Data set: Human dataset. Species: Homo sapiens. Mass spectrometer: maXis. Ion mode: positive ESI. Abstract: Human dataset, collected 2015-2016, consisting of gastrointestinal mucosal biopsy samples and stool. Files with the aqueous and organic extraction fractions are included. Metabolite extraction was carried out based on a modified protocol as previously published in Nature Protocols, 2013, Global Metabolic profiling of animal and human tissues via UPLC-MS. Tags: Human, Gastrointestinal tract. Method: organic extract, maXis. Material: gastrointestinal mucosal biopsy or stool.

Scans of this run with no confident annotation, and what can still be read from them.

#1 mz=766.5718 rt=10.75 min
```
1. 184.0723: 100
2. 146.9813: 23
3. 707.4974: 23 = C41H72O7P+ (C3H9N lost)
4. 709.5200: 20 = C41H74O7P+ (C3H7N lost)
5. 185.0756: 20
6. 186.0760: 15
7. 563.5427: 15
8. 629.5459: 13 = C41H73O4+ (C3H8NO3P lost)
9. 627.5375: 12 = C41H71O4+ (C3H10NO3P lost)
10. 279.2709: 11
11. 561.5254: 11
12. 264.2708: 10
13. 361.2754: 10
14. 578.5209: 10 = C33H73NO4P+ (C11H8O3 lost)
15. 341.3033: 9 = C21H41O3+
16. 119.0835: 9
17. 766.5762: 8 = C44H81NO7P+ precursor
18. 389.3030: 8 = C25H41O3+
19. 711.5308: 8 = C41H76O7P+ (C3H5N lost)
20. 708.5054: 8
21. 362.2693: 7 = C22H36NO3+
22. 167.0305: 7
```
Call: Best ion formula, uncertain: C44H81NO7P+. Class: Glycerophospholipids. Estimated probability 0.88.

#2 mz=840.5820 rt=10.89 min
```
1. 184.0744: 100
2. 655.5722: 27
3. 656.5770: 15
4. 185.0777: 9
5. 208.0011: 7
6. 659.6000: 5 = C43H79O4+ (C5H5NNaO3P lost)
7. 836.6113: 5
8. 341.3113: 4
9. 146.9833: 4 = C4H4O4P+
```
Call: Best ion formula, uncertain: C48H84NNaO7P+. Class: Glycerophospholipids. This ion alone may not settle the call. Estimated probability 0.88.

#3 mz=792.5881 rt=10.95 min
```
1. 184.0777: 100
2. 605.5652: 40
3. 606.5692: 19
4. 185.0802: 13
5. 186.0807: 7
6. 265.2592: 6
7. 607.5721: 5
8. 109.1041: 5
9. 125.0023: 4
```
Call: Best ion formula, uncertain: C46H83NO7P+. The call may need more than this one scan. Much of the strong signal is not assigned to this ion.
